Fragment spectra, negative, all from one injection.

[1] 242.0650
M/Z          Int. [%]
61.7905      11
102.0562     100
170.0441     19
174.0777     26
C8H13NNaO6-; most likely C7H13NO4 as [M-H+HCOONa]-. No structure assigned. This ion alone may not settle the call. (p = 0.92). Observed at 43.7 min. CE 37.
Annotated peaks: 102.0562 C4H8NO2- | 170.0441 C5H9NNaO4- (C3H4O2 lost) | 174.0777 C7H12NO4- (CHNaO2 lost)

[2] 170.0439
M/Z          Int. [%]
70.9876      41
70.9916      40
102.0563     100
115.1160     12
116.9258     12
Ion formula C5H9NNaO4-; adduct and structure open. This ion alone may not settle the call. Observed at 43.7 min. CE 37.

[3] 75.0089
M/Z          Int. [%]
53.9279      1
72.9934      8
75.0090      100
Ion formula C2H3O3-; adduct and structure open. May be an in-source fragment. Observed at 43.7 min. CE 37.

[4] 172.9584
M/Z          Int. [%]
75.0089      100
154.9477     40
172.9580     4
Precursor loses H2O to 154.9477. No confident formula. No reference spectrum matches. The spectrum may be mixed. Observed at 43.8 min. CE 37.

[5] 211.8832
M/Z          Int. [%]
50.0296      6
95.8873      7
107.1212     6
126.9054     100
Likely inorganic or metal-containing ion. (p = 0.65). Observed at 44.1 min. CE 37.

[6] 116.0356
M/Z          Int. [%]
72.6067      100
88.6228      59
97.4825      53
Ion formula C4H6NO3-; adduct and structure open. A better scan would help confirm this. Some main peaks are unassigned, so the spectrum may be mixed. Observed at 44.2 min. CE 37.

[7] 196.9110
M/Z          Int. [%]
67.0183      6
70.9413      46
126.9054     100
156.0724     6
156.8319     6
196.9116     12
Likely inorganic or metal-containing ion. (p = 0.65). Observed at 44.3 min. CE 37.

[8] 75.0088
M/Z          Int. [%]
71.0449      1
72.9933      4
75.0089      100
Ion formula C2H3O3-; adduct and structure open. A better scan would help confirm this. Observed at 44.6 min. CE 37.

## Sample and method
Sample origin: Mus musculus
MS platform: Thermo Q Exactive Plus Orbitrap
Sample: material: primary hepatocytes; time: 60 min after glutamine; genotype: GLS2 knockout; treatment: 5 mM glutamine resupply after glutamine-free medium; chromatography: Other; HILICpak VT50 2D column (150 mm x 2.0 mm, 5 µm particle size, Shodex, Japan)
Data set: GLS2KO vs WT mouse hepatocytes
